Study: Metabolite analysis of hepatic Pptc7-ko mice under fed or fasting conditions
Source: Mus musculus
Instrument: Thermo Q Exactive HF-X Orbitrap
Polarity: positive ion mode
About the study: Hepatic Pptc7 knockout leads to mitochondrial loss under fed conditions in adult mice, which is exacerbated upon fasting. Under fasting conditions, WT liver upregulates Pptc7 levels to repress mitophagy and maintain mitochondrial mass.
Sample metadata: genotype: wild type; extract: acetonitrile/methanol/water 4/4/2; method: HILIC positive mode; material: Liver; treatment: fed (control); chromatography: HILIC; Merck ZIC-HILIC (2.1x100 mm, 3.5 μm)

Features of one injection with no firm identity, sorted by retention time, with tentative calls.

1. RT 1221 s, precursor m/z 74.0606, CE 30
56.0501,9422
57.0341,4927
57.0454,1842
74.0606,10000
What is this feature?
Ion formula probably C3H8NO+. The spectrum may be mixed.
Possible structures for C3H7NO [M+H]+ (probability): 2-aminoprop-2-en-1-ol, C=C(N)CO (9%) | N-Methylacetamide, CNC(C)=O (8%) | Propanamide, CCC(N)=O (7%) | Aminoacetone, CC(=O)CN (6%) | 3-aminoprop-2-en-1-ol, NC=CCO (6%) | something else (64%)
Assigned peaks: 56.0501 C3H6N+ (loss of H2O) | 57.0341 C3H5O+ (loss of NH3) | 74.0606 precursor

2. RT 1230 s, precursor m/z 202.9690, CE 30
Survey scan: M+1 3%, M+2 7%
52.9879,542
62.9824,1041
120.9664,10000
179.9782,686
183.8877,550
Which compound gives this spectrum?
Probably not a sample metabolite as such: salt cluster ion, C4H6O4Na2K+.

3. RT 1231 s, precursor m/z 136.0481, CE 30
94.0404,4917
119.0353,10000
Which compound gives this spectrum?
Ion formula C4H7N3NaO+; adduct and structure open. Another ion of the same compound would help confirm this. The spectrum may be mixed.

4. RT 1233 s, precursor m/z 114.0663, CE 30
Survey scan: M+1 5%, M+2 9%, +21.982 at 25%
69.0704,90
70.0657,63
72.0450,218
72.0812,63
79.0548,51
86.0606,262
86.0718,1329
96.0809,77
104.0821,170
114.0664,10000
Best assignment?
Tentatively Creatinine, CN1CC(=O)NC1=N or a related isomer (C4H7N3O, [M+H]+). Class: Carboxylic acids and derivatives.
Possible structures (probability): Creatinine, CN1CC(=O)NC1=N as [M+H]+ (38%) | Creatine, CN(CC(=O)O)C(=N)N as [M+H-H2O]+ (7%) | something else (55%)
Assigned peaks: 72.0450 C3H6NO+ (loss of CH2N2) | 86.0718 C3H8N3+ (loss of CO) | 114.0664 precursor

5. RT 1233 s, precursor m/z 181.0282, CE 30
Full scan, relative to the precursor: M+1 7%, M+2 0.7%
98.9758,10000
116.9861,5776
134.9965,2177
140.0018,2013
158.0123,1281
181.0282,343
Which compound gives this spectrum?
Probably not a sample metabolite as such: calcium adduct ion, CaC6H9N2O2+.

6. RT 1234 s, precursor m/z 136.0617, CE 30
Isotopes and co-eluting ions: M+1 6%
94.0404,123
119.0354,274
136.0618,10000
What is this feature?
Ion formula C5H6N5+; adduct and structure open.
Assigned peaks: 94.0404 C4H4N3+ (loss of CH2N2) | 119.0354 C5H3N4+ (loss of NH3) | 136.0618 precursor

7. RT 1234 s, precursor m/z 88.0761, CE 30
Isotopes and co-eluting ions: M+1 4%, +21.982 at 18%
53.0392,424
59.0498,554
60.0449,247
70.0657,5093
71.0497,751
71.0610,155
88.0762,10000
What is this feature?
Ion C4H10NO+, likely [M+H]+ of C4H9NO; structure open.
Possible structures for C4H9NO [M+H]+ (probability): 2-methylazetidin-2-ol, CC1(O)CCN1 (4%) | 3-aminobut-3-en-2-ol, C=C(N)C(C)O (4%) | 1-imino-2-methylpropan-2-ol, CC(C)(O)C=N (3%) | something else (89%)
Assigned peaks: 53.0392 C4H5+ (loss of H2O + NH3) | 59.0498 C3H7O+ (loss of CH3N) | 60.0449 C2H6NO+ (loss of C2H4) | 70.0657 C4H8N+ (loss of H2O) | 71.0497 C4H7O+ (loss of NH3) | 88.0762 precursor

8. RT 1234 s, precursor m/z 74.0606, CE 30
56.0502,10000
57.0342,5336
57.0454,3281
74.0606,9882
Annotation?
Ion formula probably C3H8NO+. The spectrum may be mixed.
Possible structures for C3H7NO [M+H]+ (probability): 2-aminoprop-2-en-1-ol, C=C(N)CO (9%) | N-Methylacetamide, CNC(C)=O (8%) | Propanamide, CCC(N)=O (7%) | Aminoacetone, CC(=O)CN (6%) | 3-aminoprop-2-en-1-ol, NC=CCO (6%) | something else (64%)
Assigned peaks: 56.0502 C3H6N+ (loss of H2O) | 57.0342 C3H5O+ (loss of NH3) | 74.0606 precursor

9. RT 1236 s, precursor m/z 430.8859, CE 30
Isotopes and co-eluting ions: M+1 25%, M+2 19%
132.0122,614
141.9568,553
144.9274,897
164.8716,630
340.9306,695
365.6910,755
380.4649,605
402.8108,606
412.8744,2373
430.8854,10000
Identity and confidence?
Reads as inorganic or metal-containing ion.

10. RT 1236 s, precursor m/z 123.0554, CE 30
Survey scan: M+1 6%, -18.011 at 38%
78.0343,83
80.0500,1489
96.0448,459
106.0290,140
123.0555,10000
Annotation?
Tentatively Nicotinamide, NC(=O)c1cccnc1 (C6H6N2O, [M+H]+). Class: Pyridines and derivatives.
Possible structures for C6H6N2O [M+H]+ (probability): Nicotinamide, NC(=O)c1cccnc1 (65%) | something else (35%)
Assigned peaks: 78.0343 C5H4N+ (loss of CH3NO) | 80.0500 C5H6N+ (loss of HNCO) | 96.0448 C5H6NO+ (loss of HCN) | 106.0290 C6H4NO+ (loss of NH3) | 123.0555 precursor

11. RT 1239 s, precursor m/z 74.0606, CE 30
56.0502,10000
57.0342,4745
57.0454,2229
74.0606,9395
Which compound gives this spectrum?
Ion formula probably C3H8NO+. The spectrum may be mixed.
Possible structures for C3H7NO [M+H]+ (probability): 2-aminoprop-2-en-1-ol, C=C(N)CO (9%) | N-Methylacetamide, CNC(C)=O (8%) | Propanamide, CCC(N)=O (7%) | Aminoacetone, CC(=O)CN (6%) | 3-aminoprop-2-en-1-ol, NC=CCO (6%) | something else (64%)
Assigned peaks: 56.0502 C3H6N+ (loss of H2O) | 57.0342 C3H5O+ (loss of NH3) | 74.0606 precursor

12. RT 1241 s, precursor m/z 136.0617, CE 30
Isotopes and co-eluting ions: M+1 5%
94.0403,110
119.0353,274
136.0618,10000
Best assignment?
Ion formula C5H6N5+; adduct and structure open.
Assigned peaks: 94.0403 C4H4N3+ (loss of CH2N2) | 119.0353 C5H3N4+ (loss of NH3) | 136.0618 precursor

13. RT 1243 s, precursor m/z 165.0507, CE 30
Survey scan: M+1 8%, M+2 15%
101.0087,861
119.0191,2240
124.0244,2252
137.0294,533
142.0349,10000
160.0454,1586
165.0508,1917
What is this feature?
Probably not a sample metabolite as such: magnesium adduct ion, MgC6H9N2O2+.

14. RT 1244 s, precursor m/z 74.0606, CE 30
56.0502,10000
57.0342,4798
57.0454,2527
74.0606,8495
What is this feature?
Ion formula probably C3H8NO+. The spectrum may be mixed.
Possible structures for C3H7NO [M+H]+ (probability): 2-aminoprop-2-en-1-ol, C=C(N)CO (9%) | N-Methylacetamide, CNC(C)=O (8%) | Propanamide, CCC(N)=O (7%) | Aminoacetone, CC(=O)CN (6%) | 3-aminoprop-2-en-1-ol, NC=CCO (6%) | something else (64%)
Assigned peaks: 56.0502 C3H6N+ (loss of H2O) | 57.0342 C3H5O+ (loss of NH3) | 74.0606 precursor

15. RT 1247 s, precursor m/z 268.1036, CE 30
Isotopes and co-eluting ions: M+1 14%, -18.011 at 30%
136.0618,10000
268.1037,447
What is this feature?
Ion formula C10H14N5O4+; adduct and structure open. A better scan would help confirm this.
Possible structures for C10H13N5O4 [M+H]+ (probability): Adenosine, Nc1ncnc2c1ncn2C1OC(CO)C(O)C1O (25%) | 2-(hydroxymethyl)-5-(2-imino-1H-purin-9-yl)oxolane-3,4-diol, N=c1nc2c(c[nH]1)ncn2C1OC(CO)C(O)C1O (6%) | Nc1nncc2c1ncn2C1OC(CO)C(O)C1O (3%) | something else (66%)
Assigned peaks: 136.0618 C5H6N5+ | 268.1037 precursor
